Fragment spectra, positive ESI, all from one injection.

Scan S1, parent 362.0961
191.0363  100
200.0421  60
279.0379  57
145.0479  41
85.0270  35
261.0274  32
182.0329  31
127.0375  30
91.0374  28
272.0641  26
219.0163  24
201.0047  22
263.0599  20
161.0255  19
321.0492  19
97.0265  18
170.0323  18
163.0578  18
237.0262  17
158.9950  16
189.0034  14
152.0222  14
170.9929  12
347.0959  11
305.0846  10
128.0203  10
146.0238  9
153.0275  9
Neutral losses: C6H10O5 to 200.0421, C6H12O6 to 182.0329. Small ions: 91.0374 C3H7O3+. Formula: undetermined. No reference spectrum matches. Observed at 0.3 min.

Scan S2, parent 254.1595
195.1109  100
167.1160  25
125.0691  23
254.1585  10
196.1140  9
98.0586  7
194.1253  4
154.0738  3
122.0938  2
Tentatively Verpacamide A, NC(N)=NCCCC1NC(=O)C2CCCN2C1=O or a related isomer (C11H19N5O2, [M+H]+). Estimated probability 0.68. Observed at 0.4 min.
Peaks: 254.1585 = C11H20N5O2+ (precursor); 195.1109 = C10H15N2O2+; 167.1160 = C9H15N2O+; 125.0691 = C6H9N2O+; 98.0586 = C5H8NO+
Chance of each structure for C11H19N5O2 [M+H]+: 0.68 Verpacamide A, NC(N)=NCCCC1NC(=O)C2CCCN2C1=O; 0.32 none of these

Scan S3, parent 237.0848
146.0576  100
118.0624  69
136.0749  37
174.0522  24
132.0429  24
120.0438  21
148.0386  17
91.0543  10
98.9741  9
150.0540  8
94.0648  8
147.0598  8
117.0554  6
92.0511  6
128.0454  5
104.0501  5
[M+H]+ of C11H12N2O4: Formylkynurenine, NC(CC(=O)c1ccccc1NC=O)C(=O)O. Estimated probability 0.97. Observed at 0.6 min.
Peaks: 150.0540 = C8H8NO2+ (*C(=O)c1ccccc1NC=O); 148.0386 = C8H6NO2+ (*C(=O)c1ccccc1NC=O); 136.0749 = C8H10NO+; 132.0429 = C8H6NO+; 120.0438 = C7H6NO+ (*c1ccccc1NC=O); 94.0648 = C6H8N+; 91.0543 = C7H7+
Chance of each structure for C11H12N2O4 [M+H]+: 0.97 Formylkynurenine, NC(CC(=O)c1ccccc1NC=O)C(=O)O; 0.03 none of these

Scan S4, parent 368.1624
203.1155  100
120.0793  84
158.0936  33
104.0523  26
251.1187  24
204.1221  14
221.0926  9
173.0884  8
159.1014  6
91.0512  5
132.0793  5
Tentatively Phe-Met-Ala, CSCCC(NC(=O)C(N)Cc1ccccc1)C(=O)NC(C)C(=O)O or a related isomer (C17H25N3O4S, [M+H]+). Estimated probability 0.65. Observed at 2.9 min.
Peaks: 251.1187 = C13H19N2OS+; 221.0926 = C8H17N2O3S+; 204.1221 = C9H18NO4+; 203.1155 = C12H15N2O+; 159.1014 = C8H15O3+; 132.0793 = C9H10N+; 120.0793 = C8H10N+; 104.0523 = C4H10NS+
Chance of each structure for C17H25N3O4S [M+H]+: 0.65 Phe-Met-Ala, CSCCC(NC(=O)C(N)Cc1ccccc1)C(=O)NC(C)C(=O)O; 0.35 none of these

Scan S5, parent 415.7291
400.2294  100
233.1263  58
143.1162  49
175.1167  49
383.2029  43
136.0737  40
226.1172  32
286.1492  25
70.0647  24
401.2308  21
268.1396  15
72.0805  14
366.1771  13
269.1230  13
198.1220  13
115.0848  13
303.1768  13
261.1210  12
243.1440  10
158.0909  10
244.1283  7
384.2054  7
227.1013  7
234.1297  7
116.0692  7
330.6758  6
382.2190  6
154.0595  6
Small ions: 158.0909 C6H12N3O2+, 154.0595 C6H8N3O2+, 116.0692 C5H10NO2+, 115.0848 C5H11N2O+, 72.0805 C4H10N+, 70.0647 C4H8N+. Often a marker: 70.0647 (proline immonium); isomers are possible. Formula: undetermined. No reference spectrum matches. Observed at 3.0 min.

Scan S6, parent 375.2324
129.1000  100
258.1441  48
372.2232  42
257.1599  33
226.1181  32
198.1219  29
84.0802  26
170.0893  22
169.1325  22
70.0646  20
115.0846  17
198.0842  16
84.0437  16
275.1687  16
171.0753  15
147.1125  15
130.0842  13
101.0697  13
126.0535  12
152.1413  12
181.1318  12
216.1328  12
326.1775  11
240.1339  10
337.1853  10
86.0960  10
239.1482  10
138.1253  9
Small ions: 101.0697 C4H9N2O+, 86.0960 C5H12N+, 84.0802 C5H10N+, 84.0437 C4H6NO+, 70.0646 C4H8N+. Often a marker: 84.0802 (lysine or pipecolate immonium), 84.0437 (glutamate or glutamine fragment), 70.0646 (proline immonium); isomers are possible. Formula: undetermined. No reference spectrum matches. Observed at 3.2 min.

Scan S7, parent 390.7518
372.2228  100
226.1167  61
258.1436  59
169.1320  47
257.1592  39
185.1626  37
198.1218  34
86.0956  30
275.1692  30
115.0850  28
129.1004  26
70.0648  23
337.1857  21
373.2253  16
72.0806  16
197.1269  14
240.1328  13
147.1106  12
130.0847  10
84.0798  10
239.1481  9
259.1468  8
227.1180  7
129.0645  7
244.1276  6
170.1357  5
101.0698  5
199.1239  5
Small ions: 129.0645 C5H9N2O2+, 115.0850 C5H11N2O+, 101.0698 C4H9N2O+, 86.0956 C5H12N+, 84.0798 C5H10N+, 72.0806 C4H10N+, 70.0648 C4H8N+. Often a marker: 86.0956 (leucine or isoleucine immonium), 70.0648 (proline immonium); isomers are possible. Formula: undetermined. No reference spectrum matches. Observed at 3.3 min.

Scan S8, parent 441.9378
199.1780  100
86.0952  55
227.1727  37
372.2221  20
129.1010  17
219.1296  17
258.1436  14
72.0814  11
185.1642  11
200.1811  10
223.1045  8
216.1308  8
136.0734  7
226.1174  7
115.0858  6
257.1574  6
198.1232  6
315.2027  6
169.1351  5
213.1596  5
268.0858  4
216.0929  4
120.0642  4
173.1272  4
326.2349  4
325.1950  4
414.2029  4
Small ions: 115.0858 C5H11N2O+, 86.0952 C5H12N+. Often a marker: 86.0952 (leucine or isoleucine immonium); isomers are possible. Formula: undetermined. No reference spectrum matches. Observed at 3.4 min.

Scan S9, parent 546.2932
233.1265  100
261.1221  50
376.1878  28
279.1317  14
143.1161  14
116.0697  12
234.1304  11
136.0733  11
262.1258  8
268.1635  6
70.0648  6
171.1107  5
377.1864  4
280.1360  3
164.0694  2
Tentatively CC(N)C(=O)NC(C(=O)N1CCCC1C(=O)NC(Cc1ccc(O)cc1)C(=O)N1CCCC1C(=O)O)C(C)C or a related isomer (C27H39N5O7, [M+H]+). Estimated probability 0.64. Observed at 3.5 min.
Peaks: 376.1878 = C24H26NO3+; 279.1317 = C14H19N2O4+; 268.1635 = C13H22N3O3+; 261.1221 = C14H17N2O3+; 233.1265 = C13H17N2O2+; 171.1107 = C8H15N2O2+; 143.1161 = C7H15N2O+; 136.0733 = C6H8N4+•; 116.0697 = C5H10NO2+; 70.0648 = C4H8N+
Chance of each structure for C27H39N5O7 [M+H]+: 0.64 CC(N)C(=O)NC(C(=O)N1CCCC1C(=O)NC(Cc1ccc(O)cc1)C(=O)N1CCCC1C(=O)O)C(C)C; 0.36 none of these

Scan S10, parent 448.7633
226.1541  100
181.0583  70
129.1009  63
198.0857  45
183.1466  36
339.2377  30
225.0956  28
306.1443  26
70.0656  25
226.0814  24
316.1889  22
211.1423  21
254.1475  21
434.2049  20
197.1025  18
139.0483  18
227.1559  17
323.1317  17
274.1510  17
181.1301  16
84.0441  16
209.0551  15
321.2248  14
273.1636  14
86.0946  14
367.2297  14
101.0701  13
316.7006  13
Small ions: 101.0701 C4H9N2O+, 84.0441 C4H6NO+, 70.0656 C4H8N+. Often a marker: 84.0441 (glutamate or glutamine fragment), 70.0656 (proline immonium); isomers are possible. Formula: undetermined. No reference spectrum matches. Observed at 3.6 min.

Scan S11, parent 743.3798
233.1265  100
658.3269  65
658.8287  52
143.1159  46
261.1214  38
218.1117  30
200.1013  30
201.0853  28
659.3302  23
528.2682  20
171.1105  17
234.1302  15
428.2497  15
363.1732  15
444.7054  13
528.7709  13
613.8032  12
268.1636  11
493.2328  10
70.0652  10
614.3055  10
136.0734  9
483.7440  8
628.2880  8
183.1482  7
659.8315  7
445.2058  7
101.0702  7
Small ions: 101.0702 C4H9N2O+, 70.0652 C4H8N+. Formula: undetermined. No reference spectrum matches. Observed at 3.8 min.

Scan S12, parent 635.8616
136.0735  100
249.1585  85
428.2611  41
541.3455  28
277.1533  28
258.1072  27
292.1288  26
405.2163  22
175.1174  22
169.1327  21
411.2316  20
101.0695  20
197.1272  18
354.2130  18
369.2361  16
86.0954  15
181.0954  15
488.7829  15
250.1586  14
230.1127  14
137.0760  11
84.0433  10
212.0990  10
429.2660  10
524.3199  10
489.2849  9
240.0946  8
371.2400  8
Small ions: 101.0695 C4H9N2O+, 86.0954 C5H12N+, 84.0433 C4H6NO+. Often a marker: 86.0954 (leucine or isoleucine immonium); isomers are possible. Formula: undetermined. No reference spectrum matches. Observed at 3.9 min.

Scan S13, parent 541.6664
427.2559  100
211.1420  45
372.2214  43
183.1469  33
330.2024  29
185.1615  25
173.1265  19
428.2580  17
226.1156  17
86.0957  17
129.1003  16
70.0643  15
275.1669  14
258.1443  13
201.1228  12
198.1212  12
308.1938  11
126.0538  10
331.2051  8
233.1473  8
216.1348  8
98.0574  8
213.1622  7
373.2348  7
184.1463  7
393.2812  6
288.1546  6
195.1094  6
Small ions: 86.0957 C5H12N+, 70.0643 C4H8N+. Often a marker: 86.0957 (leucine or isoleucine immonium), 70.0643 (proline immonium); isomers are possible. Formula: undetermined. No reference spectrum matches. Observed at 3.9 min.

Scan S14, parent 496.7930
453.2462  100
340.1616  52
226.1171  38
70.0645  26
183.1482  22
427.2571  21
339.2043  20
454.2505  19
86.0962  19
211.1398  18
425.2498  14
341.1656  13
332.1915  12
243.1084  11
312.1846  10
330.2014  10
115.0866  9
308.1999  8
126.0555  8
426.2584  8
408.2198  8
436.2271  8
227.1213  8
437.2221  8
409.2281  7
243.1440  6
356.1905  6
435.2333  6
Small ions: 115.0866 C5H11N2O+, 86.0962 C5H12N+, 70.0645 C4H8N+. Often a marker: 86.0962 (leucine or isoleucine immonium), 70.0645 (proline immonium); isomers are possible. Formula: undetermined. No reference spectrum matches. Observed at 4.0 min.

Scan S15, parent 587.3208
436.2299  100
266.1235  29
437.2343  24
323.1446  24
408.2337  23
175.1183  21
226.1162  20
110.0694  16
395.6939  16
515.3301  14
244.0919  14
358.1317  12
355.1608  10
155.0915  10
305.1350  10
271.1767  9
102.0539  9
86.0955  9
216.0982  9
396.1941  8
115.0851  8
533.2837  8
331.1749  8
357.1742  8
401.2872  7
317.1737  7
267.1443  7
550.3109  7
Small ions: 115.0851 C5H11N2O+, 102.0539 C4H8NO2+, 86.0955 C5H12N+. Formula: undetermined. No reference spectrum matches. Observed at 4.1 min.

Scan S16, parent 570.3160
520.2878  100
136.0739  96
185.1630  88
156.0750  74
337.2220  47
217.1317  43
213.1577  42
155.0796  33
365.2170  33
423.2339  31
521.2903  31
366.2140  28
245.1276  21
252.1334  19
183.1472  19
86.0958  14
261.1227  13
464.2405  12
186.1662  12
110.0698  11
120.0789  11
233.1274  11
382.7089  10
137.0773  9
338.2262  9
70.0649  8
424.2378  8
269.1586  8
Small ions: 156.0750 C6H10N3O2+, 110.0698 C5H8N3+, 86.0958 C5H12N+, 70.0649 C4H8N+. Formula: undetermined. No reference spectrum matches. Observed at 4.3 min.

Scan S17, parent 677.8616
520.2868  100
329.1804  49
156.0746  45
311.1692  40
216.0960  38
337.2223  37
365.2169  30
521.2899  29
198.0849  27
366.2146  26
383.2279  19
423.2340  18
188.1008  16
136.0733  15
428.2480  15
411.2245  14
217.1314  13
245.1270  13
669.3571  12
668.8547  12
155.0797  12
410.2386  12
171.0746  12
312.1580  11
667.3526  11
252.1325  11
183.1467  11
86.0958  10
Small ions: 171.0746 C7H11N2O3+, 86.0958 C5H12N+. Formula: undetermined. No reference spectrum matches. Observed at 4.3 min.

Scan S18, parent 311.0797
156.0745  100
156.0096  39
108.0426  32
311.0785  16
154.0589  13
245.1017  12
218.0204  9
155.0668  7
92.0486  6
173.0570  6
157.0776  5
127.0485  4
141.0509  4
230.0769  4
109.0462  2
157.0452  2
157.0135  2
Likely Sulfadimethoxine, COc1cc(NS(=O)(=O)c2ccc(N)cc2)nc(OC)n1 (C12H14N4O4S, [M+H]+). Some main peaks are unassigned, so the spectrum may be mixed. Observed at 4.4 min.

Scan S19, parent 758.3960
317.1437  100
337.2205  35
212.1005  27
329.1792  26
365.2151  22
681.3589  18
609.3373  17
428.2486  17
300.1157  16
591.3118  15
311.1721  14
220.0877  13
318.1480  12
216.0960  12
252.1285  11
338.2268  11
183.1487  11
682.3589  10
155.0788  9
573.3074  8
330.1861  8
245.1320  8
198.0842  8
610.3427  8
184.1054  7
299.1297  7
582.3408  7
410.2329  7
Formula: undetermined. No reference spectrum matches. Observed at 4.5 min.

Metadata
Source given for the study: food metagenome
Instrument: maXis
Method: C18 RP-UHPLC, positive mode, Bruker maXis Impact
Extract: ethanol extraction
Material: whole milk
Beverage category: milk_cow
Data set: GFOP beverage
